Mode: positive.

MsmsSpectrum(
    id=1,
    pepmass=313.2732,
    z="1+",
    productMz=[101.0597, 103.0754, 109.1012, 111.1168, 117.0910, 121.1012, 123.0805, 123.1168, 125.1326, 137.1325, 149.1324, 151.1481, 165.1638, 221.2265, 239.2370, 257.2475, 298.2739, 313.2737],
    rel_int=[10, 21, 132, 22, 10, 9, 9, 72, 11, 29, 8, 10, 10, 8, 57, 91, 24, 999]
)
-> Tentatively the lipid MG 16:0 (C19H38O4, [M+H-H2O]+). RT 7.2 min.
Peaks:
101.0597 C5H9O2+
103.0754 C5H11O2+
109.1012 C8H13+
111.1168 C8H15+
117.0910 C6H13O2+
121.1012 C9H13+
123.0805 C8H11O+
123.1168 C9H15+
125.1326 C9H17+
137.1325 C10H17+
149.1324 C11H17+
151.1481 C11H19+
165.1638 C12H21+
221.2265 C16H29+
239.2370 C16H31O+
257.2475 C16H33O2+
313.2737 C19H37O3+ precursor

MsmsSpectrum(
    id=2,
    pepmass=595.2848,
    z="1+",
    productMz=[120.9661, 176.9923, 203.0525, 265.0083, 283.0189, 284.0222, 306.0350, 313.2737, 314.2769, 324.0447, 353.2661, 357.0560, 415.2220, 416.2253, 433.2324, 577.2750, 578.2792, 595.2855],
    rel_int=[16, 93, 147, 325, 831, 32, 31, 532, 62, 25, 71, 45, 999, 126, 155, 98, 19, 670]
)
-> Likely the lipid LPI 16:0 (C25H49O12P, [M+Na]+). RT 7.3 min.
Peaks:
176.9923 C3H7NaO5P+
203.0525 C6H12NaO6+
265.0083 C6H11NaO8P+
283.0189 C6H13NaO9P+
313.2737 C19H37O3+
353.2661 C19H38NaO4+
357.0560 C9H19NaO11P+
415.2220 C19H37NaO6P+
433.2324 C19H39NaO7P+
577.2750 C25H47NaO11P+
595.2855 C25H49NaO12P+ precursor

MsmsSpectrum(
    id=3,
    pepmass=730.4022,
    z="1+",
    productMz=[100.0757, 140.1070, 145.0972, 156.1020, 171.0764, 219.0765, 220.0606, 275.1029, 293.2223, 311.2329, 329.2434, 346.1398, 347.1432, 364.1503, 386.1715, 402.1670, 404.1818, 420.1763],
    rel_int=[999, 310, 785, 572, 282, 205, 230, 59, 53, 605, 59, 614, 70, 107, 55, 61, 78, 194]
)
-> C37H56N5O10+; most likely C37H55N5O10 as [M+H]+. No structure assigned. RT 7.5 min.
Candidates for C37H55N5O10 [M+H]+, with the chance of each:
Nocardimicin A, CCCCCCCCCC(OC(=O)C(CCCCN(O)C(C)=O)NC(=O)c1coc(-c2ccccc2O)n1)C(C)C(=O)NC1CCCCN(O)C1=O: 38%
CCCCCCCC(OC(=O)C(CCCCCN(O)C(C)=O)NC(=O)c1nc(-c2ccccc2O)oc1C)C(C)C(=O)NC1CCCCN(O)C1=O (in silico): 3%
something else: 59%
Peaks:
100.0757 C5H10NO+
140.1070 C8H14NO+
145.0972 C6H13N2O2+
156.1020 C8H14NO2+
171.0764 C7H11N2O3+
219.0765 C11H11N2O3+
275.1029 C14H15N2O4+
293.2223 C17H29N2O2+
311.2329 C17H31N2O3+
329.2434 C17H33N2O4+
346.1398 C17H20N3O5+
364.1503 C17H22N3O6+
386.1715 C20H24N3O5+
402.1670 C20H24N3O6+
404.1818 C20H26N3O6+
420.1763 C20H26N3O7+

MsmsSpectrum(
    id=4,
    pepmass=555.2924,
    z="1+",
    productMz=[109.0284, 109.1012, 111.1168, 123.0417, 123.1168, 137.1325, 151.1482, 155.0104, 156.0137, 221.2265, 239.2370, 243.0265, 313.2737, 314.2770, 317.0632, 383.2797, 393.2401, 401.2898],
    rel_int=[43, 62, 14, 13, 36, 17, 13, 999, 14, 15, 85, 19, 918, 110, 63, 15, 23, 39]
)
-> Likely the lipid LPI 16:0 (C25H49O12P, [M+H-H2O]+). This scan alone may not settle the call. RT 7.3 min.
Peaks:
109.0284 C6H5O2+
109.1012 C8H13+
155.0104 C3H8O5P+
239.2370 C16H31O+
313.2737 C19H37O3+
317.0632 C9H18O10P+

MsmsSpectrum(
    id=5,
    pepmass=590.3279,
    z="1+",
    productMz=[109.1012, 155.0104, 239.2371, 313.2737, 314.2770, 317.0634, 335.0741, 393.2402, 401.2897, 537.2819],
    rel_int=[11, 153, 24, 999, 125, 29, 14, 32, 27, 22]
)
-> Likely the lipid LPI 16:0 (C25H49O12P, [M+NH4]+). RT 7.3 min.
Peaks:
155.0104 C3H8O5P+
313.2737 C19H37O3+

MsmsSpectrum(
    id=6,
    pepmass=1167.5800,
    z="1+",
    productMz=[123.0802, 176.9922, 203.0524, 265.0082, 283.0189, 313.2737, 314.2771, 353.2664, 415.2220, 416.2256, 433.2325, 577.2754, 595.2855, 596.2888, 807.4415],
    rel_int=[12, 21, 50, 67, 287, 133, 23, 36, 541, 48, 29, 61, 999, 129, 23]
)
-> Composition C50H98NaO24P2+; not identified further. Another ion of the same compound would help confirm this. Much of the strong signal is not assigned to this ion. RT 7.3 min.

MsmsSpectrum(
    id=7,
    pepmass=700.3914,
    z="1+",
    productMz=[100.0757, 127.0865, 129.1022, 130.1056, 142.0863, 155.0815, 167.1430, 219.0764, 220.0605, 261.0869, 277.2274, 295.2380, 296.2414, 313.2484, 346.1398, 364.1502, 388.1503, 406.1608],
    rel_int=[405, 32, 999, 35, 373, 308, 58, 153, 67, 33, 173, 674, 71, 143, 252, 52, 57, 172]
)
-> C36H54N5O9+; most likely C36H53N5O9 as [M+H]+. No structure assigned. This scan alone may not settle the call. RT 7.4 min.
Candidates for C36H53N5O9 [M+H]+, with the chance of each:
CCCCCCCC(OC(=O)C(CCCCNC=O)NC(=O)c1nc(-c2ccccc2O)oc1C)C(C)(C)C(=O)NC1CCCCN(O)C1=O: 23%
something else: 77%
Peaks:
100.0757 C5H10NO+
129.1022 C6H13N2O+
142.0863 C7H12NO2+
155.0815 C7H11N2O2+
167.1430 C11H19O+
219.0764 C11H11N2O3+
220.0605 C11H10NO4+
277.2274 C17H29N2O+
295.2380 C17H31N2O2+
313.2484 C17H33N2O3+
346.1398 C17H20N3O5+
364.1502 C17H22N3O6+
388.1503 C19H22N3O6+
406.1608 C19H24N3O7+

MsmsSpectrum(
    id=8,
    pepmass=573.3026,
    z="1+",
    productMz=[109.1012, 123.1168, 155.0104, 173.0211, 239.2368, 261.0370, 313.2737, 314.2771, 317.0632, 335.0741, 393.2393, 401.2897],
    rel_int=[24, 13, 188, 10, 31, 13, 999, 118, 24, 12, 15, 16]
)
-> Likely the lipid LPI 16:0 (C25H49O12P, [M+H]+). RT 7.4 min.
Peaks:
155.0104 C3H8O5P+
313.2737 C19H37O3+

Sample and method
Organism: Streptomyces sp.
MS platform: Q Exactive
Preparation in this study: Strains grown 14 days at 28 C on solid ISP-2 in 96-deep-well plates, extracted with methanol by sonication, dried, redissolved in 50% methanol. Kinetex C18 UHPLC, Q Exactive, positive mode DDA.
Material: culture extract
Method: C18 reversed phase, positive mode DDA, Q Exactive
Extract: methanol
Time: 14 days
Medium: ISP-2 agar
Study: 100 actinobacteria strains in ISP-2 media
